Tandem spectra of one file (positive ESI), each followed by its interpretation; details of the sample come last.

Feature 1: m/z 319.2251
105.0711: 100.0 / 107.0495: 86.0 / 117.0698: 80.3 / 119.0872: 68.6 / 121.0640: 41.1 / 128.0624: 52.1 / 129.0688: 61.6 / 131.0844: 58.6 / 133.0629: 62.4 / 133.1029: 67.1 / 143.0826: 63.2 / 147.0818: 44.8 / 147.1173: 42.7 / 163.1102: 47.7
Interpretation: Fragments with one fitting formula: 117.0698 C9H9+, 107.0495 C7H7O+. RT = 331 s

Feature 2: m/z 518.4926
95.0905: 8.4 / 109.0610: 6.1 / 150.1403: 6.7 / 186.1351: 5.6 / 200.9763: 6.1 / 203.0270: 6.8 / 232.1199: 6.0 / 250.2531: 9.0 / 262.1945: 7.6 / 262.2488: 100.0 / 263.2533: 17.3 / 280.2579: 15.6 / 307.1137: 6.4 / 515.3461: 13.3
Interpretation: Ion formula probably C34H64NO2+. This ion alone may not settle the call. Some main peaks are unassigned, so the spectrum may be mixed. RT = 564 s

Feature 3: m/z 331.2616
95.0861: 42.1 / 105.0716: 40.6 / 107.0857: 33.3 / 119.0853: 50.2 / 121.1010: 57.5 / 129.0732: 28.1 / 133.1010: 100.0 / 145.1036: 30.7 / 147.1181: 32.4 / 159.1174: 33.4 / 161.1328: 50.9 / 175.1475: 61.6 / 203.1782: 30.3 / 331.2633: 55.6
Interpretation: Ion formula C22H35O2+; adduct and structure open. RT = 446 s

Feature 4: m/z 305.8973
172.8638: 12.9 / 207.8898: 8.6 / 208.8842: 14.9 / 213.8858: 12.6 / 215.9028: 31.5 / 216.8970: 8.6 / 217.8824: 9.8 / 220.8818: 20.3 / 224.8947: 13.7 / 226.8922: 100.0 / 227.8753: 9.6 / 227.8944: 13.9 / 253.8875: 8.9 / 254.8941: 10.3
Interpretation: Reads as inorganic or metal-containing ion. RT = 760 s

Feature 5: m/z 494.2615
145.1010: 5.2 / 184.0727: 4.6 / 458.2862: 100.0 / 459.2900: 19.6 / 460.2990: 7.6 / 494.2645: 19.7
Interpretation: Losses from the precursor: HCl to 458.2862. Fragments with one fitting formula: 145.1010 C11H13+. RT = 312 s

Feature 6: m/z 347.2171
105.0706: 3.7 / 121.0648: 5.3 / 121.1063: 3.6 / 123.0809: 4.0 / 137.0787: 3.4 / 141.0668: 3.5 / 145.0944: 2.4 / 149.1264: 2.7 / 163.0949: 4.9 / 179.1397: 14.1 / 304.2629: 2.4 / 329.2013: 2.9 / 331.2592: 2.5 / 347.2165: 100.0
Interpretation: Fragments with one fitting formula: 123.0809 C8H11O+, 121.0648 C8H9O+, 105.0706 C8H9+. RT = 411 s

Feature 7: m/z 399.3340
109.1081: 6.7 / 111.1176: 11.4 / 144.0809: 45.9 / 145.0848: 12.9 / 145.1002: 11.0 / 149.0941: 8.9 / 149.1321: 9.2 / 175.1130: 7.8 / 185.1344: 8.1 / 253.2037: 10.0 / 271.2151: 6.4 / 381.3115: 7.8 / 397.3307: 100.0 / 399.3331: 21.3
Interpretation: Fragments with one fitting formula: 149.1321 C11H17+, 144.0809 C10H10N+. RT = 473 s

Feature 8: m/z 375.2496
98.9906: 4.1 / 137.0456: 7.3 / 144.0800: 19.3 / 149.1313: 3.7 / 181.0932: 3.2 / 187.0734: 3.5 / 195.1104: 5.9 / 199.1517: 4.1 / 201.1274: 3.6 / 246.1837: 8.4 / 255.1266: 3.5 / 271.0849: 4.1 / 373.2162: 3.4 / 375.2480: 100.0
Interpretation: Fragments with one fitting formula: 137.0456 C5H5N4O+. RT = 385 s

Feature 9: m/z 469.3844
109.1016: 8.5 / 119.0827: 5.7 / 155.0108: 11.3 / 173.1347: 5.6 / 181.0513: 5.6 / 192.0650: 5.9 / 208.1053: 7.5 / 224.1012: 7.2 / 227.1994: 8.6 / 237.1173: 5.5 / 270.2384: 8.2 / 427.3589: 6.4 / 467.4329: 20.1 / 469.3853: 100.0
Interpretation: Fragments with one fitting formula: 109.1016 C8H13+. RT = 517 s

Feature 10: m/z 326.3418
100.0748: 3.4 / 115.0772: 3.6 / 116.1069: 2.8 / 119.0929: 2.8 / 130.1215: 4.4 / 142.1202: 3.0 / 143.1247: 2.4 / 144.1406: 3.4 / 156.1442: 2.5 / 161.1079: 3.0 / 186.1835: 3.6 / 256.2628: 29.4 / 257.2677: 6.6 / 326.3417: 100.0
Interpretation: Likely amylamine-C16:0, CCCCCCCCCCCCCCCC(=O)NCCCCC or a close isomer (C21H43NO, [M+H]+). RT = 479 s.
Annotated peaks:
  100.0748 = C5H10NO+
  116.1069 = C6H14NO+
  256.2628 = C16H34NO+ (loss of C5H10)
  326.3417 = precursor
Possible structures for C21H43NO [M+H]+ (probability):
  amylamine-C16:0, CCCCCCCCCCCCCCCC(=O)NCCCCC 0.13
  N-(3-methylbutyl)hexadecanamide, CCCCCCCCCCCCCCCC(=O)NCCC(C)C 0.04
  not listed 0.83

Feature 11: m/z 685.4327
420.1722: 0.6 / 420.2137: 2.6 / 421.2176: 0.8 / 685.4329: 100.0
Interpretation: Ion formula probably C42H63NaO4P+. This ion alone may not settle the call. RT = 615 s

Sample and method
Source given for the study: Coral
Mass spectrometer: Q Exactive
Dataset: Coral Organelles
